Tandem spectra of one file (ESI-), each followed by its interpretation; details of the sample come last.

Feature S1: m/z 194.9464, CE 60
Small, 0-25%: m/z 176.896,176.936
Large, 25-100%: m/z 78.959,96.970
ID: Reads as inorganic or metal-containing ion. Estimated probability 0.80. RT = 2.0 min

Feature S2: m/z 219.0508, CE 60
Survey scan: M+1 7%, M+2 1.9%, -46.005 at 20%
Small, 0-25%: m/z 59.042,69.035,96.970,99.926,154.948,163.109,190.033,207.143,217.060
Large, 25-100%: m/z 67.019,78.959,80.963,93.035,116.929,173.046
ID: Composition C8H11O7-; not identified further. A better scan would help confirm this. Much of the strong signal is not assigned to this ion. RT = 2.0 min

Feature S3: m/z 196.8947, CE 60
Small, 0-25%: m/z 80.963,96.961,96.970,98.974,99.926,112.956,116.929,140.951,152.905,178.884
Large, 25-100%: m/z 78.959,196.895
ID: Reads as inorganic or metal-containing ion. Estimated probability 0.80. RT = 2.0 min

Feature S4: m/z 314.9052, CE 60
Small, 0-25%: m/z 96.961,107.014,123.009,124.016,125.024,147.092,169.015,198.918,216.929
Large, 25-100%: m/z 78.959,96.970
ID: Reads as inorganic or metal-containing ion. Estimated probability 0.80. RT = 2.0 min

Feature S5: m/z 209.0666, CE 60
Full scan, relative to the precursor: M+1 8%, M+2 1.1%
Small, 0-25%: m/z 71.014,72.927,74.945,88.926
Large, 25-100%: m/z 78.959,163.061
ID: Composition C7H13O7-; not identified further. A better scan would help confirm this. Much of the strong signal is not assigned to this ion. RT = 2.0 min

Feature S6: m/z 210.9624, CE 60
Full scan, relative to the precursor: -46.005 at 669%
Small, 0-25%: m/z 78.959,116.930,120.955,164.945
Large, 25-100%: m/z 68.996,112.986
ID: Best ion formula, uncertain: C2H5NaO8P-. This ion alone may not settle the call. Estimated probability 0.85. RT = 2.0 min.
Peak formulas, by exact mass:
m/z 112.986 C2H2NaO4-
m/z 78.959 O3P-
m/z 68.996 CH2NaO2-

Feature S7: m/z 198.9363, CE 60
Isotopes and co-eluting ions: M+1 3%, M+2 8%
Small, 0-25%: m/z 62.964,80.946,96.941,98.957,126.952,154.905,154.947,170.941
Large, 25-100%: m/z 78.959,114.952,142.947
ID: Reads as inorganic or metal-containing ion. Estimated probability 0.80. RT = 2.0 min

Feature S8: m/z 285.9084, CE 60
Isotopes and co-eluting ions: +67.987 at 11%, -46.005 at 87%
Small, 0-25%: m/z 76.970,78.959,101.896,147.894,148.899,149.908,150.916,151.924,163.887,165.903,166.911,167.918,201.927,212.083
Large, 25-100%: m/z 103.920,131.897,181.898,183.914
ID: Reads as inorganic or metal-containing ion. Estimated probability 0.80. RT = 2.0 min

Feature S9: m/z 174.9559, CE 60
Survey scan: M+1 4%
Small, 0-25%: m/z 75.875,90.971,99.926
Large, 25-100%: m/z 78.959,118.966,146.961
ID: Reads as inorganic or metal-containing ion. Estimated probability 0.80. RT = 2.0 min

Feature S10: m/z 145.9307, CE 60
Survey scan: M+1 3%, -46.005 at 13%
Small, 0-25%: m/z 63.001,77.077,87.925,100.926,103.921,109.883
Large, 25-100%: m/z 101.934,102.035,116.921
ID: Reads as inorganic or metal-containing ion. Estimated probability 0.80. RT = 2.0 min

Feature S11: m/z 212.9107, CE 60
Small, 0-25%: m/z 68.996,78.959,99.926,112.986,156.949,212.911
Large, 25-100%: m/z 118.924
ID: Reads as inorganic or metal-containing ion. Estimated probability 0.80. RT = 2.0 min

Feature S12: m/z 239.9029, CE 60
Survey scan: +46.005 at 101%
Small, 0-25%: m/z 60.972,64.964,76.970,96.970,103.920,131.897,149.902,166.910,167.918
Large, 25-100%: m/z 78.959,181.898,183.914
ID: Reads as inorganic or metal-containing ion. Estimated probability 0.80. RT = 2.1 min

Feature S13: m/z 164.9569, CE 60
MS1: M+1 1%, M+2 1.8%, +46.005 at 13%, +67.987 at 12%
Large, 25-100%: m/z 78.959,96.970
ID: [M+Na-2H]- of CH5O6P; a weak lead is dihydroxymethyl dihydrogen phosphate, O=P(O)(O)OC(O)O or something close to it. This ion alone may not settle the call. Estimated probability 0.51. RT = 2.1 min.
Peak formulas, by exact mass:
m/z 96.970 H2O4P-
m/z 78.959 O3P-

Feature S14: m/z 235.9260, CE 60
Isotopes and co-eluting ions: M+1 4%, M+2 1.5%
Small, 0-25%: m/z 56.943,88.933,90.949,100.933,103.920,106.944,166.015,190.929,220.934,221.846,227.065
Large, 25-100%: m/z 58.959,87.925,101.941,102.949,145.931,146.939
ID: Reads as inorganic or metal-containing ion. Estimated probability 0.80. RT = 2.1 min

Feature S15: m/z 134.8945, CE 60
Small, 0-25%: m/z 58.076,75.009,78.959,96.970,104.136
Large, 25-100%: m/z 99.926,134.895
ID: Reads as inorganic or metal-containing ion. Estimated probability 0.80. RT = 2.1 min

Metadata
Source: Quercus ilex
Instrument: Thermo Q Exactive Orbitrap
Study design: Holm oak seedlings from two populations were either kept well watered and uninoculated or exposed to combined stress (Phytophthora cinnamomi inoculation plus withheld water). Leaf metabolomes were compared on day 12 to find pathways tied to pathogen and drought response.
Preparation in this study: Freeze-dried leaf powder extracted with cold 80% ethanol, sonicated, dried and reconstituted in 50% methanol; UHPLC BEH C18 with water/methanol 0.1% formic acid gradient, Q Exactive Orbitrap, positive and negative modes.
Sample: material: leaf; method: negative mode; treatment: control (watered, not inoculated); time: day 12
Title: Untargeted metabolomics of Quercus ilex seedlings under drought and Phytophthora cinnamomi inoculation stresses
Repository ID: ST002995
